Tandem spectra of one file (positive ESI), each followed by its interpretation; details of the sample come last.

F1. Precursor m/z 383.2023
109.1006 2 C8H13+
173.1165 1 C9H17O3+
207.0617 1 C9H12NaO4+
253.0675 1 C10H14NaO6+
267.1193 7 C12H20NaO5+
268.1230 1
281.1349 4 C13H22NaO5+
327.1402 14 C14H24NaO7+ loss of C4H8
328.1436 2
383.2024 100 C18H32NaO7+ precursor
-> [M+Na]+ of C18H32O7, probably Tributyl citrate, CCCCOC(=O)CC(O)(CC(=O)OCCCC)C(=O)OCCCC. (p = 0.86). tR 582 s.
Ranked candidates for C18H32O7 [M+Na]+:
0.86 Tributyl citrate, CCCCOC(=O)CC(O)(CC(=O)OCCCC)C(=O)OCCCC
0.06 tris(2-methylpropyl) 2-hydroxypropane-1,2,3-tricarboxylate, CC(C)COC(=O)CC(O)(CC(=O)OCC(C)C)C(=O)OCC(C)C
0.08 something else

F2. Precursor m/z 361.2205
129.0175 100 C5H5O4+
157.0124 11 C6H5O5+
185.0799 54 C9H13O4+
268.2987 3
343.2633 3
-> [M+H]+ of C18H32O7, probably Tributyl citrate, CCCCOC(=O)CC(O)(CC(=O)OCCCC)C(=O)OCCCC. (p = 0.80). tR 582 s.
Ranked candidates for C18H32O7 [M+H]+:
0.80 Tributyl citrate, CCCCOC(=O)CC(O)(CC(=O)OCCCC)C(=O)OCCCC
0.05 tris(2-methylpropyl) 2-hydroxypropane-1,2,3-tricarboxylate, CC(C)COC(=O)CC(O)(CC(=O)OCC(C)C)C(=O)OCC(C)C
0.15 something else

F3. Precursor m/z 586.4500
57.0676 7
57.0705 20 C4H9+
59.0467 4
59.0497 15 C3H7O+
69.0700 4
71.0851 100 C5H11+
87.0433 7 C4H7O2+
89.0592 61 C4H9O2+
97.1005 10 C7H13+
107.0696 5 C4H11O3+
111.1164 6 C8H15+
113.1318 18 C8H17+
117.0905 36 C6H13O2+
133.0854 67 C6H13O3+
171.1740 10 C11H23O+
177.1115 22 C8H17O4+
195.1220 5 C8H19O5+
283.1739 22 C12H27O7+
-> [M+NH4]+ of C29H60O10; a weak lead is CCCCCCCCCCCOCCOCCOCCOCCOCCOCCOCCOCCOCCO or something close to it. (p = 0.51). tR 583 s.

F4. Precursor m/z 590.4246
68.8913 5
71.0850 20 C5H11+
85.1005 15 C6H13+
87.0434 10 C4H7O2+
89.0592 90
94.0126 5
107.0695 5 C4H11O3+
121.0647 20 C8H9O+
133.0854 100
147.0791 16 C10H11O+
165.0902 31 C10H13O2+
177.1119 22
209.1158 13 C12H17O3+
247.2044 66 C17H27O+
273.2195 9 C19H29O+
291.2304 86 C19H31O2+
351.4339 4
508.6146 7
-> [M+NH4]+ of C31H56O9; a weak lead is CCCCCCCCCc1ccc(OCCOCCOCCOCCOCCOCCOCCOCCO)cc1 or something close to it. (p = 0.52). tR 593 s.
Ranked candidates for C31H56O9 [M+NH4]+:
0.30 CCCCCCCCCc1ccc(OCCOCCOCCOCCOCCOCCOCCOCCO)cc1
0.20 CCCCCCC(C)(C)c1ccc(OCCOCCOCCOCCOCCOCCOCCOCCO)cc1
0.50 something else

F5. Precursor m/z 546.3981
71.0850 19 C5H11+
85.1006 17 C6H13+
87.0434 9 C4H7O2+
89.0591 88
107.0696 6 C4H11O3+
121.0642 35 C8H9O+
133.0853 100
147.0796 12 C10H11O+
149.0953 6 C10H13O+
163.1108 4 C11H15O+
165.0902 47 C10H13O2+
177.1114 23
191.1056 4
209.1164 21 C12H17O3+
247.2045 61 C17H27O+
273.2189 5
291.2304 87 C19H31O2+
403.2304 6 C20H35O8+
-> [M+NH4]+ of C29H52O8; a weak lead is CCCCCCCCCc1ccc(OCCOCCOCCOCCOCCOCCOCCO)cc1 or something close to it. Likely class: Benzene and substituted derivatives. (p = 0.52). tR 594 s.
Ranked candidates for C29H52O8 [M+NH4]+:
0.22 CCCCCCCCCc1ccc(OCCOCCOCCOCCOCCOCCOCCO)cc1
0.18 CCCCCCC(C)(C)c1ccc(OCCOCCOCCOCCOCCOCCOCCO)cc1
0.60 something else

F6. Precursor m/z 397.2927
71.0851 25 C5H11+
85.1007 21 C6H13+
89.0591 63
121.0642 100 C8H9O+
133.0853 41
135.0800 7 C9H11O+
147.0798 15 C10H11O+
149.0956 14 C10H13O+
163.1112 8 C11H15O+
165.0903 78 C10H13O2+
177.1115 6
183.1008 7 C10H15O3+
209.1163 17 C12H17O3+
247.2045 15 C17H27O+
271.1527 29 C14H23O5+
291.2307 15 C19H31O2+
334.2446 8
379.2982 8
-> [M+H]+ of C23H40O5; a weak lead is nonoxynol 4, CCCCCCCCCc1ccc(OCCOCCOCCOCCO)cc1 or something close to it. (p = 0.51). tR 598 s.
Ranked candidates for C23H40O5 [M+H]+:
0.17 CCCCCCC(C)(C)c1ccc(OCCOCCOCCOCCO)cc1
0.15 nonoxynol 4, CCCCCCCCCc1ccc(OCCOCCOCCOCCO)cc1
0.68 something else

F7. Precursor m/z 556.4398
57.0701 8 C4H9+
59.0488 10 C3H7O+
71.0851 30 C5H11+
87.0436 5 C4H7O2+
89.0592 85 C4H9O2+
97.1007 3
101.0957 3
107.0699 7 C4H11O3+
113.1319 4 C8H17+
117.0905 16 C6H13O2+
133.0854 100 C6H13O3+
177.1115 27 C8H17O4+
195.1219 5 C8H19O5+
283.1747 3
371.2266 8 C16H35O9+
471.3241 3
-> [M+NH4]+ of C28H58O9; a weak lead is Octaethylene glycol monododecyl ether, CCCCCCCCCCCCOCCOCCOCCOCCOCCOCCOCCOCCO or something close to it. (p = 0.55). tR 601 s.
Ranked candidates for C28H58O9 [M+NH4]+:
0.55 Octaethylene glycol monododecyl ether, CCCCCCCCCCCCOCCOCCOCCOCCOCCOCCOCCOCCO
0.45 something else

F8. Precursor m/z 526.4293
57.0676 3
57.0704 9 C4H9+
59.0496 9 C3H7O+
71.0851 40 C5H11+
85.1006 9 C6H13+
87.0435 4 C4H7O2+
89.0592 88
97.1008 4 C7H13+
107.0698 7 C4H11O3+
113.1321 5 C8H17+
117.0904 17 C6H13O2+
130.0859 4
133.0854 100
177.1115 28
195.1224 4 C8H19O5+
239.1485 5 C10H23O6+
283.1740 6 C12H27O7+
327.2003 19 C14H31O8+
-> [M+NH4]+ of C27H56O8; a weak lead is CCCCCCCCCCCCCOCCOCCOCCOCCOCCOCCOCCO or something close to it. (p = 0.67). tR 618 s.
Ranked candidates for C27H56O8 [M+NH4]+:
0.67 CCCCCCCCCCCCCOCCOCCOCCOCCOCCOCCOCCO
0.04 CC(C)CCCCCCCCCCOCCOCCOCCOCCOCCOCCOCCO
0.29 something else

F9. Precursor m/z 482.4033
71.0850 10 C5H11+
85.1007 7 C6H13+
89.0591 81
107.0695 6 C4H11O3+
117.0906 3
133.0853 100
151.0959 5 C6H15O4+
177.1114 24
195.1218 8 C8H19O5+
239.1472 9 C10H23O6+
283.1738 38 C12H27O7+
-> Likely formula C25H52O7 ([M+NH4]+, ion C25H56NO7+). (p = 0.88). tR 621 s.
Ranked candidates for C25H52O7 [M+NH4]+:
0.27 CCCCCCCCCCCCCOCCOCCOCCOCCOCCOCCO
0.08 CCCCCCCCCCCC(C)OCCOCCOCCOCCOCCOCCO (in silico)
0.65 something else

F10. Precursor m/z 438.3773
57.0703 5 C4H9+
59.0495 4 C3H7O+
71.0850 26 C5H11+
85.1007 11 C6H13+
89.0591 80
107.0698 8 C4H11O3+
113.1316 4
117.0904 6 C6H13O2+
130.0853 4
133.0853 100
151.0957 12 C6H15O4+
177.1113 18
195.1219 10 C8H19O5+
239.1479 67 C10H23O6+
420.2946 4
-> Likely formula C23H48O6 ([M+NH4]+, ion C23H52NO6+). (p = 0.88). tR 624 s.
Ranked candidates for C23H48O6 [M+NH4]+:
0.13 2-[2-[2-[2-(2-tridecoxyethoxy)ethoxy]ethoxy]ethoxy]ethanol, CCCCCCCCCCCCCOCCOCCOCCOCCOCCO
0.08 CCCCCCCCCCCC(C)OCCOCCOCCOCCOCCO (in silico)
0.03 CCCCCCCC(CCCCC)OCCOCCOCCOCCOCCO
0.76 something else

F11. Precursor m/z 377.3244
57.0694 30 C4H9+
59.0487 36 C3H7O+
69.0694 5 C5H9+
71.0850 76 C5H11+
83.0849 7 C6H11+
85.1006 100 C6H13+
86.1039 9
89.0591 63
97.1006 5 C7H13+
99.1162 9 C7H15+
103.0746 10 C5H11O2+
107.0695 10 C4H11O3+
117.0904 24 C6H13O2+
133.0853 50
141.1634 6 C10H21+
151.0956 14 C6H15O4+
177.1113 6
195.1219 33 C8H19O5+
-> [M+H]+ of C21H44O5; a weak lead is 2-[2-[2-(2-tridecoxyethoxy)ethoxy]ethoxy]ethanol, CCCCCCCCCCCCCOCCOCCOCCOCCO or something close to it. Likely class: Organooxygen compounds. (p = 0.51). tR 625 s.
Ranked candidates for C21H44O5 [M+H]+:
0.35 2-[2-[2-(2-tridecoxyethoxy)ethoxy]ethoxy]ethanol, CCCCCCCCCCCCCOCCOCCOCCOCCO
0.65 something else

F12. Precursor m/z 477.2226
69.0697 3 C5H9+
95.0848 4 C7H11+
109.1002 4 C8H13+
111.1162 17 C8H15+
123.1158 4 C9H15+
171.0044 3
279.0613 74 C15H12NaO4+
365.1666 3
389.1708 21 C23H26NaO4+ loss of C4H8O2
411.1252 7
431.1537 6
436.1553 3
449.1632 24
454.1677 19
459.2876 3
459.3346 3
472.1797 18
477.2248 100 C27H34NaO6+ precursor
-> Likely formula C27H34O6 ([M+Na]+, ion C27H34NaO6+). A better scan would help confirm this. (p = 0.81). tR 625 s.
Ranked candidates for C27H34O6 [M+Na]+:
0.40 CC(C)C(=O)OCC(C)(C)C(OC(=O)c1ccccc1C(=O)OCc1ccccc1)C(C)C
0.05 CCCC(=O)OCC(C)(C)C(OC(=O)c1ccccc1C(=O)OCc1ccccc1)C(C)C
0.04 CC(C)C(=O)OC(C)(C)CC(C)(C)COC(=O)c1ccccc1C(=O)OCc1ccccc1
0.03 CCC(OC(=O)c1ccccc1C(=O)OCc1ccccc1)C(C)C(C)(C)OC(=O)C(C)C
0.48 something else

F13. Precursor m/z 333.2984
57.0702 31 C4H9+
59.0494 31 C3H7O+
71.0850 67 C5H11+
85.1006 100 C6H13+
89.0590 33
95.0849 33 C7H11+
107.0848 21 C8H11+
109.1004 31 C8H13+
121.1004 21 C9H13+
123.1164 50 C9H15+
127.0748 31 C7H11O2+
149.1316 51 C11H17+
155.0694 28
171.1020 27
177.1626 31 C13H21+
201.1629 41
315.2292 42
315.2654 27
-> Best ion formula, uncertain: C19H41O4+. (p = 0.80). tR 629 s.
Ranked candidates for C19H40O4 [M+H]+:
0.07 1-O-(2R-hydroxy-hexadecyl)-glycerol, CCCCCCCCCCCCCCC(O)COCC(O)CO
0.04 2-(1-hydroxyhexadecoxy)propane-1,3-diol, CCCCCCCCCCCCCCCC(O)OC(CO)CO
0.04 2,2-bis(hydroxymethyl)heptadecane-1,3-diol, CCCCCCCCCCCCCCC(O)C(CO)(CO)CO
0.85 something else

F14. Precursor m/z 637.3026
147.1163 7 C11H15+
239.0459 7 C11H12O4P+
295.1083 6 C15H20O4P+
337.0224 36 C11H15O8P2+
338.0259 3
393.0846 53 C15H23O8P2+
394.0880 7
469.1156 14 C21H27O8P2+
525.1778 78 C25H35O8P2+
526.1809 19
581.2403 100 C29H43O8P2+ loss of C4H8
582.2434 29
637.2955 5 C33H51O8P2+ precursor
-> Best ion formula, uncertain: C33H51O8P2+. (p = 0.58). tR 630 s.
Ranked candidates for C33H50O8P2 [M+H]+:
0.47 CC(C)(C)c1ccc(OP2(=O)OCC3(CO2)COP(=O)(Oc2ccc(C(C)(C)C)cc2C(C)(C)C)OC3)c(C(C)(C)C)c1
0.53 something else

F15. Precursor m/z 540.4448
57.0338 4
57.0702 23 C4H9+
59.0494 32 C3H7O+
69.0697 3
71.0851 100 C5H11+
83.0851 4
89.0591 9
97.1008 12 C7H13+
101.0955 7 C6H13O+
103.0748 7 C5H11O2+
111.1160 4 C8H15+
113.1320 18 C8H17+
115.0746 5 C6H11O2+
117.0905 51 C6H13O2+
133.0858 11
171.1735 6 C11H23O+
175.1316 6 C9H19O3+
233.1725 4
-> [M+NH4]+ of C28H58O8; a weak lead is CCCCCCCCCCCCOCC(C)OCC(C)OCCOCCOCCOCCOCCO or something close to it. (p = 0.51). tR 632 s.

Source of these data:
Source given for the study: environmental samples
Acquired on: LTQ Orbitrap Elite
Sample: material: sea spray aerosol on filter
Data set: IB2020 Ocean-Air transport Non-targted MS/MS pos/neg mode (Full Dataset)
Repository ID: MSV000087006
